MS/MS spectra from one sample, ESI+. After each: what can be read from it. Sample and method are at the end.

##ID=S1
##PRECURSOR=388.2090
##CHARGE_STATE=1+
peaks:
105.0331;11% <C7H5O+>
125.0771;5%
151.8120;5%
155.0270;6%
163.0747;100% <C10H11O2+>
175.1097;5%
257.0260;5%
347.6807;6%
Result: Tentative composition C22H30NO5+. Eluted at 11.7 min.

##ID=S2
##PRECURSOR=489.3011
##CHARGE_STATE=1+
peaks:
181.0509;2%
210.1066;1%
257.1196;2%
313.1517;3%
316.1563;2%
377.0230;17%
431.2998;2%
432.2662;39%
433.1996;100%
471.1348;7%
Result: Tentative composition C29H44O4P+. What was isolated is the M+2 isotope of that ion. Eluted at 13.4 min.

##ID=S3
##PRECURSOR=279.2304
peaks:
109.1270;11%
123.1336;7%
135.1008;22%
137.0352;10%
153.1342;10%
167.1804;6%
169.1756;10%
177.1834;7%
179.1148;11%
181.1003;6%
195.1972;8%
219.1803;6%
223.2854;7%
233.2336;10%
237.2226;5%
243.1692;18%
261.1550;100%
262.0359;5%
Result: Ion formula C18H31O2+; adduct and structure open. This scan alone may not settle the call. Some main peaks are unassigned, so the spectrum may be mixed. Eluted at 14.0 min.

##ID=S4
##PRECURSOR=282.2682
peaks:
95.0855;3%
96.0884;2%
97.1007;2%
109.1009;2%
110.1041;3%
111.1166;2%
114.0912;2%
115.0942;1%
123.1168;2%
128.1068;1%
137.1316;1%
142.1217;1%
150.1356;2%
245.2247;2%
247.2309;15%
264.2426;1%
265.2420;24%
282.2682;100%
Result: Losses from the precursor: NH3 to 265.2420, H2O + NH3 to 247.2309. Eluted at 12.6 min.

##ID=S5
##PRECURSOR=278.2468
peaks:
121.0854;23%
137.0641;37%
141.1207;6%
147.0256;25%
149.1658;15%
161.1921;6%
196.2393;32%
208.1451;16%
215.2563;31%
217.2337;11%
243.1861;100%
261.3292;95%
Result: Ion formula C18H32NO+; adduct and structure open. This scan alone may not settle the call. Some main peaks are unassigned, so the spectrum may be mixed. Eluted at 12.9 min.

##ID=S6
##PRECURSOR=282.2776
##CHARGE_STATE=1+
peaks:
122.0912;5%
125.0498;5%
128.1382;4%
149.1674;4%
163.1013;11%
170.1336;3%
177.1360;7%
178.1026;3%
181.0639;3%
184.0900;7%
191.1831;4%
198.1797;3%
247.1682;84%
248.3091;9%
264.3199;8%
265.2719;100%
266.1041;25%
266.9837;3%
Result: Tentative composition C18H36NO+. Some main peaks are unassigned, so the spectrum may be mixed. Eluted at 14.6 min.

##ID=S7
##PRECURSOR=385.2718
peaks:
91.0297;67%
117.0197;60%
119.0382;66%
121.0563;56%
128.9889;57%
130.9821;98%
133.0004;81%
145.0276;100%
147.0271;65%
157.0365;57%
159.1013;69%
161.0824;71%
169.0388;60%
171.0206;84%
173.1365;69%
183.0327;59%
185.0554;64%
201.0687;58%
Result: Tentative composition C25H37O3+. Some main peaks are unassigned, so the spectrum may be mixed. Eluted at 14.7 min.

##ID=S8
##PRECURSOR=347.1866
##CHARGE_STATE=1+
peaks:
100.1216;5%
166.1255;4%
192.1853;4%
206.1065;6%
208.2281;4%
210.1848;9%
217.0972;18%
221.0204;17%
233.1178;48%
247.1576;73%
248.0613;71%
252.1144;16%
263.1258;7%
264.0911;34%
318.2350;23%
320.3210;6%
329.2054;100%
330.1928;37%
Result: Ion formula C20H28ClN2O+; adduct and structure open. This scan alone may not settle the call. Some main peaks are unassigned, so the spectrum may be mixed. Eluted at 11.6 min.

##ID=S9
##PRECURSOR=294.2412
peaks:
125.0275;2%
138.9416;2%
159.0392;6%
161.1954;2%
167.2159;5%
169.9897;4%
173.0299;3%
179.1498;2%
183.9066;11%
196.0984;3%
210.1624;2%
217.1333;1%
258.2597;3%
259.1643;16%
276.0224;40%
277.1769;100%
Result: Tentative composition C18H32NO2+. Some main peaks are unassigned, so the spectrum may be mixed. Eluted at 12.9 min.

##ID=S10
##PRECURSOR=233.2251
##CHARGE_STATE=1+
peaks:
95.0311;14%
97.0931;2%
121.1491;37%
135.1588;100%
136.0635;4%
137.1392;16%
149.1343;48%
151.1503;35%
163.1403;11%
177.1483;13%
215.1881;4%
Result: Ion formula C17H29+; adduct and structure open. This scan alone may not settle the call. Some main peaks are unassigned, so the spectrum may be mixed. Eluted at 14.2 min.

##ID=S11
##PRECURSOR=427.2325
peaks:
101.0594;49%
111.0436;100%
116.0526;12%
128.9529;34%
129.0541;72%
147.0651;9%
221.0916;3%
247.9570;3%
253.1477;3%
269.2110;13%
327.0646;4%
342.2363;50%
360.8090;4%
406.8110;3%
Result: By mass alone: 129.0541 C6H9O3+, 111.0436 C6H7O2+, 101.0594 C5H9O2+. Eluted at 12.7 min.

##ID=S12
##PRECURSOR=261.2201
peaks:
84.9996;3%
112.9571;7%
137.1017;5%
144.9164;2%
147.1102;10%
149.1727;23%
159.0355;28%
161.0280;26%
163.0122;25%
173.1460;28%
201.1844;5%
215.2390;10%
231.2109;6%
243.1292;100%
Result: Ion formula C18H29O+; adduct and structure open. This scan alone may not settle the call. Some main peaks are unassigned, so the spectrum may be mixed. Eluted at 11.8 min.

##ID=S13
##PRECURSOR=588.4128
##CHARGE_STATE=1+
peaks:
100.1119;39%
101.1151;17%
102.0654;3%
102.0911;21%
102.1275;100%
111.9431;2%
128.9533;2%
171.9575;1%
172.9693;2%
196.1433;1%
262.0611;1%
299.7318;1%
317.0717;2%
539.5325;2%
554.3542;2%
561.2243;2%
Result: By mass alone: 102.1275 C6H16N+, 102.0911 C5H12NO+, 100.1119 C6H14N+. Candidate ion formulas, none certain: C37H54N3O3+, score 0.32. Eluted at 13.8 min.

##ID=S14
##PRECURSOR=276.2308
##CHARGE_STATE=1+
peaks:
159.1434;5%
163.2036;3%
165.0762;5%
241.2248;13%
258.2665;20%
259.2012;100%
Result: Ion formula C18H30NO+; adduct and structure open. This scan alone may not settle the call. Eluted at 14.5 min.

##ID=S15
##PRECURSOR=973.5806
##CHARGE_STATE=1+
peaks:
263.0457;2%
319.1077;13% <C17H20O4P+>
375.1703;100%
431.2327;34%
487.2972;4%
531.2657;2%
Result: Tentative composition C58H87O8P2+. Eluted at 13.6 min.
Candidates for C29H43O4P [2M+H]+, with the chance of each: CC(C)(C)c1cc2c(c(C(C)(C)C)c1)OP(=O)(O)Oc1c(cc(C(C)(C)C)cc1C(C)(C)C)C2: 30%; other: 70%

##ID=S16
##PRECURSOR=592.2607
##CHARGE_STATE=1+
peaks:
91.0541;3%
93.0697;3%
95.0852;2%
105.0695;2%
110.0209;6% <C3H5NNaO2+>
119.0850;3%
120.9657;24%
131.0849;2%
133.1007;2%
176.9916;2%
195.0019;2%
207.9972;100% <C3H8NNaO6P+>
294.9504;3%
385.2722;25% <C25H37O3+>
407.2543;11%
425.2653;2%
487.2187;3%
505.2309;14% <C25H39NaO7P+ loss of C3H5NO2>
Result: Likely the lipid LPS 22:6 (C28H44NO9P, [M+Na]+). Eluted at 11.9 min.

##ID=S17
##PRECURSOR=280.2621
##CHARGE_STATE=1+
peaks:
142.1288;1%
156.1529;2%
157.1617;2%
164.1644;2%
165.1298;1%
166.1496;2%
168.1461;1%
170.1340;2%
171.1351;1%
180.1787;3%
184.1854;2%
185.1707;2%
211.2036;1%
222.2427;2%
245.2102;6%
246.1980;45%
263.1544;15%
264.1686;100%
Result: Tentative composition C18H34NO+. Some main peaks are unassigned, so the spectrum may be mixed. Eluted at 11.6 min.

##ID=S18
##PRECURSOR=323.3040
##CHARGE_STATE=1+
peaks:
95.0852;35% <C7H11+>
109.1007;22% <C8H13+>
121.1006;15% <C9H13+>
123.1164;18% <C9H15+>
133.1006;12% <C10H13+>
135.1164;13% <C10H15+>
137.1317;12% <C10H17+>
149.1319;17% <C11H17+>
163.1475;28% <C12H19+>
173.1317;14% <C13H17+>
177.1630;16% <C13H21+>
225.1584;15%
233.2251;13% <C17H29+ loss of C3H10N2O>
243.2095;45%
261.2201;100%
278.2463;40% <C18H32NO+ loss of C2H7N>
306.2489;16%
323.3016;16% <C20H39N2O+ (precursor)>
Result: Tentative composition C20H39N2O+. This scan alone may not settle the call. Eluted at 11.6 min.

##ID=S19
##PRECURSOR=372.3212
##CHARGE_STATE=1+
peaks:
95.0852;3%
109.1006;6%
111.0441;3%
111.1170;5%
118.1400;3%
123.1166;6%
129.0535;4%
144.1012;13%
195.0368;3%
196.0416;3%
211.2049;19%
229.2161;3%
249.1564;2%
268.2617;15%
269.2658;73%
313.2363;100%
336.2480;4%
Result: By mass alone: 123.1166 C9H15+, 109.1006 C8H13+. Eluted at 12.4 min.

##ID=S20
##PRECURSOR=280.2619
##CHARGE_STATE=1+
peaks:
95.0853;21% <C7H11+>
97.1009;9% <C7H13+>
109.1009;20% <C8H13+>
114.0910;9% <C6H12NO+>
121.1008;9% <C9H13+>
123.1165;13% <C9H15+>
133.1008;11% <C10H13+>
135.1163;10% <C10H15+>
147.1164;10% <C11H15+>
149.1320;12% <C11H17+>
161.1320;9%
163.1476;9% <C12H19+>
165.1632;9% <C12H21+>
175.1476;8%
179.1788;8% <C13H23+>
245.2255;65% <C18H29+ loss of H2O + NH3>
263.2361;79% <C18H31O+ loss of NH3>
280.2625;100% <C18H34NO+ (precursor)>
Result: Tentatively the lipid FA 18:2 amide (C18H33NO, [M+H]+). Eluted at 13.7 min.

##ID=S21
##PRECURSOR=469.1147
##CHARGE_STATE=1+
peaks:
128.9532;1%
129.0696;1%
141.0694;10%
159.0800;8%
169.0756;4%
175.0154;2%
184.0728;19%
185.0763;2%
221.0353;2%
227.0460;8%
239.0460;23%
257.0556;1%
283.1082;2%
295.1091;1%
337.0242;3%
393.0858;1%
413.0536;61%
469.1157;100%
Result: Losses from the precursor: C4H8 to 413.0536. By mass alone: 141.0694 C11H9+. Eluted at 12.1 min.

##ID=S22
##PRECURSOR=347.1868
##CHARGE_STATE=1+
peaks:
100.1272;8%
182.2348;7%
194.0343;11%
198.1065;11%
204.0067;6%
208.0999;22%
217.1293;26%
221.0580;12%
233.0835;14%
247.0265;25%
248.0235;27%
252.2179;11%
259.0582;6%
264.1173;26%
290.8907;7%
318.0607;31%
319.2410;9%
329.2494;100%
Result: Ion formula C20H28ClN2O+; adduct and structure open. This scan alone may not settle the call. Eluted at 12.9 min.

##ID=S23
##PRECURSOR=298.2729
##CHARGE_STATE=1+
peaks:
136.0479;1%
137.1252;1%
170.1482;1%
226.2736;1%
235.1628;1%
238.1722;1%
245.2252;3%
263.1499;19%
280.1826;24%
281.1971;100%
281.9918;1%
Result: Tentative composition C18H36NO2+. Some main peaks are unassigned, so the spectrum may be mixed. Eluted at 12.1 min.

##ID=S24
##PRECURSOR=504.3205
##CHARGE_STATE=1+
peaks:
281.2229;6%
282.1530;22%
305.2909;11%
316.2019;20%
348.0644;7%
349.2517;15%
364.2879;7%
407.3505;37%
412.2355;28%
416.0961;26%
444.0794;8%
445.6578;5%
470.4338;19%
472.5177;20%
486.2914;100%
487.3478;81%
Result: Tentative composition C29H47NO4P+. This scan alone may not settle the call. Eluted at 13.1 min.

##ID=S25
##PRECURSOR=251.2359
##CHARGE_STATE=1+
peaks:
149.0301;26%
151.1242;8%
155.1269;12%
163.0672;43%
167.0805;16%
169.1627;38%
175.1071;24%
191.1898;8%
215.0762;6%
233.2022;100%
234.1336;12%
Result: Ion formula C17H31O+; adduct and structure open. This scan alone may not settle the call. Some main peaks are unassigned, so the spectrum may be mixed. Eluted at 12.9 min.

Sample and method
Organism or sample type: Mus musculus
Mass spectrometer: LTQ Orbitrap Velos
This injection: extract: MPLEx chloroform/methanol, lipid phase; material: brain cortex; treatment: wild-type West Nile virus; time: 4 days; method: LC-MS/MS lipidomics, positive mode, C18 150 mm; strain: C57BL/6J
Data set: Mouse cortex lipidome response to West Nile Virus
Keywords: omics, lipidomics, WNV
